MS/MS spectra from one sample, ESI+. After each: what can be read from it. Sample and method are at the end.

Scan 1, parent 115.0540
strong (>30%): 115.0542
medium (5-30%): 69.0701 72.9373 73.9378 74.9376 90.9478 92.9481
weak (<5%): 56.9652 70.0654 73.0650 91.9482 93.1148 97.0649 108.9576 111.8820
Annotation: Ion formula probably C9H7+. Another ion of the same compound would help confirm this. Elutes at 4.4 min.

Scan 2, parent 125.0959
strong (>30%): 55.0547 [C4H7+] 69.0338 [C4H5O+] 84.9597 125.0963 [precursor]
medium (5-30%): 55.0183 [C3H3O+] 56.9652 67.0545 [C5H7+] 69.0701 [C5H9+] 79.0544 [C6H7+] 81.0700 [C6H9+] 83.0492 [C5H7O+] 83.0856 [C6H11+] 97.0647 [C6H9O+] 97.1014 [C7H13+] 102.9701 107.0854 [C8H11+] 120.9807
weak (<5%): 53.0027 65.0389 71.9522 82.0734 84.0446 91.0542 96.0892 105.0700 107.0605 109.0648 111.0437
Annotation: Likely formula C8H12O ([M+H]+, ion C8H13O+). Elutes at 4.4 min.
Candidates for C8H12O [M+H]+, with the chance of each: 3,5-Dimethyl-2-cyclohexen-1-one, CC1=CC(=O)CC(C)C1, p=7%; 3,4-dimethylcyclohex-2-en-1-one, CC1=CC(=O)CCC1C, p=6%; 2,5-dimethylcyclohex-2-en-1-one, CC1=CCC(C)CC1=O, p=5%; other, p=82%

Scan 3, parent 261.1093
strong (>30%): 261.1093 [precursor]
medium (5-30%): 81.0699 [C6H9+] 93.0698 [C7H9+] 95.0491 [C6H7O+] 95.0854 [C7H11+] 105.0701 [C8H9+] 107.0856 [C8H11+] 109.0652 [C7H9O+] 117.0703 [C9H9+] 119.0858 [C9H11+] 121.0645 [C8H9O+] 121.1017 [C9H13+] 123.0802 [C8H11O+] 131.0852 [C10H11+] 133.1010 [C10H13+] 135.0802 [C9H11O+] 145.1008 [C11H13+] 157.1013 [C12H13+] 159.0801 [C11H11O+] 159.1167 [C12H15+] 163.1114 [C11H15O+] 175.1125 [C12H15O+] 201.1641 243.1373 243.1740
weak (<5%): 147.0798 [C10H11O+] 161.0966 [C11H13O+] 225.1622
Annotation: Likely formula C13H18O4 ([M+Na]+, ion C13H18NaO4+). Elutes at 4.2 min.

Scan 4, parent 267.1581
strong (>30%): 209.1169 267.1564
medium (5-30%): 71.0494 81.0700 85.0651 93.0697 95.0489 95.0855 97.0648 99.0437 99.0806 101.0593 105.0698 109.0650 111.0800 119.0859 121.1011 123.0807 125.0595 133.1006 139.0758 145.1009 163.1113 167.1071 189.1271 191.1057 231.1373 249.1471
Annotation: Precursor loses H2O to 249.1471, 2 H2O to 231.1373, C6H10O4 to 121.1011. Fragments with one fitting formula: 167.1071 C10H15O2+, 163.1113 C11H15O+, 145.1009 C11H13+, 139.0758 C8H11O2+, 133.1006 C10H13+, 125.0595 C7H9O2+, 123.0807 C8H11O+, 121.1011 C9H13+, 119.0859 C9H11+, 111.0800 C7H11O+, 109.0650 C7H9O+, 105.0698 C8H9+, 101.0593 C5H9O2+, 99.0806 C6H11O+, 99.0437 C5H7O2+, 97.0648 C6H9O+, 95.0855 C7H11+, 95.0489 C6H7O+, 93.0697 C7H9+, 85.0651 C5H9O+, 81.0700 C6H9+, 71.0494 C4H7O+. Elutes at 4.4 min.

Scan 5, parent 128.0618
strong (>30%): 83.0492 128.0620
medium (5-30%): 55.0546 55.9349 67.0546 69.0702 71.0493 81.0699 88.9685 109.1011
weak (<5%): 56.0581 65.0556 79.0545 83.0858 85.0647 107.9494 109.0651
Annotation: Fragments with one fitting formula: 79.0545 C6H7+, 67.0546 C5H7+. Elutes at 4.2 min.

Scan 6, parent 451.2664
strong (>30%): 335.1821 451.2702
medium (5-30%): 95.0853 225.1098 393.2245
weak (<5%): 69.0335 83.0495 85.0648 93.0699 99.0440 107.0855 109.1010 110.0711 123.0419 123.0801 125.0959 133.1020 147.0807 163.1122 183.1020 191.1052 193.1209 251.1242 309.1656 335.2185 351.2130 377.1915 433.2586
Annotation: Fragments with one fitting formula: 163.1122 C11H15O+, 125.0959 C8H13O+, 110.0711 C5H8N3+, 109.1010 C8H13+, 107.0855 C8H11+, 99.0440 C5H7O2+, 95.0853 C7H11+, 93.0699 C7H9+, 85.0648 C5H9O+, 69.0335 C4H5O+. Tentative formulas, best first: C23H40NaO7+ (76% of fragment height); C21H35N6O5+ (88% of fragment height). Elutes at 4.2 min.

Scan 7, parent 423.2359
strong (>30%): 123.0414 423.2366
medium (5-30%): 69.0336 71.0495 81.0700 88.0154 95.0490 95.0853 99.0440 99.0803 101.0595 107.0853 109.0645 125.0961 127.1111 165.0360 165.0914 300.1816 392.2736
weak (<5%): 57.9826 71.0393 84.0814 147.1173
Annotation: Fragments with one fitting formula: 165.0914 C10H13O2+, 147.1173 C11H15+, 125.0961 C8H13O+, 109.0645 C7H9O+, 107.0853 C8H11+, 101.0595 C5H9O2+, 99.0803 C6H11O+, 99.0440 C5H7O2+, 95.0853 C7H11+, 95.0490 C6H7O+, 81.0700 C6H9+, 71.0495 C4H7O+, 69.0336 C4H5O+. Elutes at 4.2 min.

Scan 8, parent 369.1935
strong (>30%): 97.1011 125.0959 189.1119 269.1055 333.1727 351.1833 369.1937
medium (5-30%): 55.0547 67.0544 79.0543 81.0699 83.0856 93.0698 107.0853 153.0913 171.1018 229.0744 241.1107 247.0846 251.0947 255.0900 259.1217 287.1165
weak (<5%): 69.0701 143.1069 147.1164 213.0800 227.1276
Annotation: Precursor loses H2O to 351.1833, 2 H2O to 333.1727. Tentative formulas, best first: C16H33O7S+ (97% of fragment height); C19H30ClN2O3+ (90% of fragment height). If right, neutral C16H32O7S, [M+H]+. Assuming C16H33O7S+: fragments: 351.1833 C16H31O6S+, 333.1727 C16H29O5S+, 287.1165 C10H23O7S+, 269.1055 C10H21O6S+, 255.0900 C9H19O6S+, 251.0947 C10H19O5S+, 241.1107 C9H21O5S+, 229.0744 C7H17O6S+, 213.0800 C7H17O5S+, 189.1119 C9H17O4+, 171.1018 C9H15O3+, 153.0913 C9H13O2+, 147.1164 C11H15+, 143.1069 C8H15O2+, 125.0959 C8H13O+, 107.0853 C8H11+, 97.1011 C7H13+, 93.0698 C7H9+, 83.0856 C6H11+, 81.0699 C6H9+, 79.0543 C6H7+, 69.0701 C5H9+, 67.0544 C5H7+, 55.0547 C4H7+. Elutes at 4.4 min.

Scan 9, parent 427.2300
strong (>30%): 427.2277 [precursor]
medium (5-30%): 97.1011 [C7H13+] 125.0960 [C8H13O+] 211.0940 [C9H16NaO4+] 217.1428 [C11H21O4+] 267.1200 [C12H20NaO5+]
weak (<5%): 55.0545 [C4H7+] 59.0494 67.0542 [C5H7+] 79.0543 [C6H7+] 81.0698 [C6H9+] 83.0855 [C6H11+] 93.0695 99.0433 [C5H7O2+] 107.0854 [C8H11+] 108.0382 109.0643 [C7H9O+] 109.1004 [C8H13+] 143.1060 [C8H15O2+] 145.1002 147.1163 161.0958 [C11H13O+] 183.0991 [C8H16NaO3+] 189.0937 189.1113 [C9H17O4+] 239.1243 [C11H20NaO4+] 301.2736 392.1923
Annotation: Ion formula probably C20H36NaO8+. Elutes at 4.4 min.

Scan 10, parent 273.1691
strong (>30%): 97.1011 [C7H13+] 125.0959 [C8H13O+] 189.1121 [C9H17O4+] 217.1434 [C11H21O4+]
medium (5-30%): 55.0546 [C4H7+] 57.0340 [C3H5O+] 67.0546 [C5H7+] 69.0704 [C5H9+] 79.0543 [C6H7+] 81.0701 [C6H9+] 83.0494 [C5H7O+] 83.0856 [C6H11+] 93.0697 [C7H9+] 107.0854 [C8H11+] 109.1009 [C8H13+] 131.0856 [C10H11+] 135.0806 [C9H11O+] 145.1014 [C11H13+] 147.0801 [C10H11O+] 153.0912 [C9H13O2+] 161.0960 [C11H13O+] 171.1017 [C9H15O3+] 173.1313 187.1116 [C13H15O+] 215.1424
weak (<5%): 105.0696 [C8H9+] 159.1165 [C12H15+] 199.1105
Annotation: Likely formula C14H24O5 ([M+H]+, ion C14H25O5+). Elutes at 4.2 min.

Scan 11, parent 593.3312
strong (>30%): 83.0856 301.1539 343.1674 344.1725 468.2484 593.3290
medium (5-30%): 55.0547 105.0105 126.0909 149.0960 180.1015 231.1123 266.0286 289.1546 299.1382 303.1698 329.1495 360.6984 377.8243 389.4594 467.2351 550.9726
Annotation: Fragments with one fitting formula: 149.0960 C10H13O+, 126.0909 C7H12NO+, 83.0856 C6H11+, 55.0547 C4H7+. Elutes at 4.3 min.

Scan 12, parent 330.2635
strong (>30%): 67.0544 [C5H7+] 81.0699 [C6H9+] 93.0697 [C7H9+] 95.0490 [C6H7O+] 95.0856 [C7H11+] 99.0437 [C5H7O2+] 99.0802 [C6H11O+] 107.0853 [C8H11+] 109.1008 [C8H13+] 121.1008 [C9H13+] 133.1010 [C10H13+] 149.1324 [C11H17+] 163.1119 [C11H15O+] 173.1175 [C9H17O3+] 195.1366 277.2153 [C18H29O2+] 330.2650 [precursor]
medium (5-30%): 83.0857 [C6H11+] 109.0649 [C7H9O+] 121.0651 [C8H9O+] 131.0851 [C10H11+] 145.1005 [C11H13+] 147.1168 [C11H15+] 157.1024 159.1170 [C12H15+] 175.1118 [C12H15O+] 211.0747 269.0782
Annotation: A weak lead: FA 18:2;O2, C18H32O4, [M+NH4]+. Elutes at 4.4 min.

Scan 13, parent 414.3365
strong (>30%): 414.3363 [precursor]
medium (5-30%): 84.0808 [C5H10N+] 112.0756 [C6H10NO+]
weak (<5%): 60.0190 69.0337 79.9479 84.8668 85.0650 [C5H9O+] 92.9662 93.0700 95.0855 [C7H11+] 99.0440 [C5H7O2+] 102.0920 107.0852 [C8H11+] 109.1011 [C8H13+] 123.0811 [C8H11O+] 124.1122 [C8H14N+] 125.0956 [C8H13O+] 131.0849 [C10H11+] 140.1069 [C8H14NO+] 145.1011 [C11H13+] 149.0958 [C10H13O+] 161.1330 [C12H17+] 226.8863 228.1056 273.2204 [C19H29O+] 351.2178 360.8494
Annotation: Likely formula C27H43NO2 ([M+H]+, ion C27H44NO2+). Elutes at 4.2 min.
Candidates for C27H43NO2 [M+H]+, with the chance of each: CC1=C2CC3C(CCC4CC(O)CCC43C)C2CCC12OC1CC(C)CNC1C2C, p=20%; CC1C=CC2(NC1)OC1CC3C4CCC5CC(O)CCC5(C)C4CCC3(C)C1C2C (in silico), p=10%; CC1CN=C(C(=O)C(C)C2CCC3C4CCC5CC(O)CCC5(C)C4CCC23C)C1, p=3%; other, p=67%

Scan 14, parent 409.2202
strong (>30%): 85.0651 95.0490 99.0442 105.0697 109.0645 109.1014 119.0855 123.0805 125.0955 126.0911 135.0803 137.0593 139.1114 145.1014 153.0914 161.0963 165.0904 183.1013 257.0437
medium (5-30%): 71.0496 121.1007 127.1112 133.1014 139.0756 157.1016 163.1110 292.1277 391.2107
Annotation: Precursor loses H2O to 391.2107. Fragments with one fitting formula: 157.1016 C12H13+, 153.0914 C9H13O2+, 145.1014 C11H13+, 139.1114 C9H15O+, 139.0756 C8H11O2+, 135.0803 C9H11O+, 133.1014 C10H13+, 127.1112 C8H15O+, 126.0911 C7H12NO+, 123.0805 C8H11O+, 121.1007 C9H13+, 119.0855 C9H11+, 109.1014 C8H13+, 109.0645 C7H9O+, 105.0697 C8H9+, 99.0442 C5H7O2+, 95.0490 C6H7O+, 85.0651 C5H9O+, 71.0496 C4H7O+. Elutes at 4.1 min.

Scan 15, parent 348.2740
strong (>30%): 163.1113 [C11H15O+] 180.1019 [C10H14NO2+] 181.1048
medium (5-30%): 81.0700 [C6H9+] 93.0698 [C7H9+] 95.0492 [C6H7O+] 95.0856 [C7H11+] 99.0440 [C5H7O2+] 105.0697 [C8H9+] 107.0855 [C8H11+] 109.0650 [C7H9O+] 109.1015 [C8H13+] 119.0852 [C9H11+] 121.0646 [C8H9O+] 121.1015 [C9H13+] 135.0802 [C9H11O+] 137.0592 [C8H9O2+] 145.1013 [C11H13+] 149.0965 [C10H13O+] 155.1069 [C9H15O2+] 156.0114 157.1010 [C12H13+] 159.1171 [C12H15+] 161.0971 175.1111 [C12H15O+] 193.0843 224.1269 267.1176
Annotation: Ion formula probably C18H38NO5+. A better scan would help confirm this. Elutes at 4.4 min.

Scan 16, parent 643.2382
strong (>30%): 167.0703 [C9H11O3+] 181.0493 [C9H9O4+] 191.0701 [C11H11O3+] 417.1526
medium (5-30%): 77.0412 78.0959 173.0589 [C11H9O2+] 180.1020 187.0743 [C12H11O2+] 208.0718 218.9837 233.0810 [C13H13O4+] 235.0963 [C13H15O4+] 263.0924 284.7001 372.1620 387.1408 627.7360
Annotation: Likely formula C33H38O13 ([M+H]+, ion C33H39O13+). Likely class: Furanoid lignans. Elutes at 4.2 min.

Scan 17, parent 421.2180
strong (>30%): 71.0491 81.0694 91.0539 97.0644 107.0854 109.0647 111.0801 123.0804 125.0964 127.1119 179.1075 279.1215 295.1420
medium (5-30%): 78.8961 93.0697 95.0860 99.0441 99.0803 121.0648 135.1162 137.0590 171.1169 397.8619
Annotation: Fragments with one fitting formula: 171.1169 C13H15+, 135.1162 C10H15+, 127.1119 C8H15O+, 125.0964 C8H13O+, 123.0804 C8H11O+, 121.0648 C8H9O+, 111.0801 C7H11O+, 109.0647 C7H9O+, 107.0854 C8H11+, 99.0803 C6H11O+, 99.0441 C5H7O2+, 97.0644 C6H9O+, 95.0860 C7H11+, 93.0697 C7H9+, 91.0539 C7H7+, 81.0694 C6H9+, 71.0491 C4H7O+. Elutes at 4.3 min.

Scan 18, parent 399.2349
strong (>30%): 399.2375 [precursor]
medium (5-30%): 71.0493 [C4H7O+] 79.0544 [C6H7+] 81.0700 [C6H9+] 83.0856 [C6H11+] 93.0702 [C7H9+] 94.8879 97.1014 [C7H13+] 97.1210 99.0440 [C5H7O2+] 107.0854 [C8H11+] 109.0647 [C7H9O+] 123.0801 [C8H11O+] 125.0962 [C8H13O+] 127.0752 [C7H11O2+] 130.8945 135.0800 [C9H11O+] 137.0596 [C8H9O2+] 145.1013 [C11H13+] 179.7905 183.1000 [C8H16NaO3+] 246.8488 280.7815 381.2440 381.3079
Annotation: Ion formula probably C19H36NaO7+. Elutes at 4.2 min.

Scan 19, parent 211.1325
strong (>30%): 81.0699 [C6H9+] 95.0854 [C7H11+] 99.0440 [C5H7O2+] 107.0854 [C8H11+] 109.0649 [C7H9O+] 133.1009 [C10H13+] 153.0910 [C9H13O2+] 165.0548 193.1223 [C12H17O2+]
medium (5-30%): 69.0337 [C4H5O+] 71.0494 [C4H7O+] 79.0544 [C6H7+] 93.0700 [C7H9+] 95.0490 [C6H7O+] 105.0699 [C8H9+] 111.0803 [C7H11O+] 113.0595 [C6H9O2+] 119.0852 [C9H11+] 123.0804 [C8H11O+] 125.0595 [C7H9O2+] 125.0963 [C8H13O+] 135.0804 [C9H11O+] 151.1115 [C10H15O+] 165.0910 [C10H13O2+] 165.1274 [C11H17O+] 169.1018 175.1115 [C12H15O+] 211.1319 [precursor]
Annotation: Likely formula C12H18O3 ([M+H]+, ion C12H19O3+). Elutes at 4.3 min.

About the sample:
Species: Homo sapiens
MS platform: Q Exactive
Treatment: sleep restriction/sleep loss
Extract: ethanol-water (9:1)
Method: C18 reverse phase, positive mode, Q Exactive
Time: visit 2
Material: stool
Project: ONR Primary - Stool
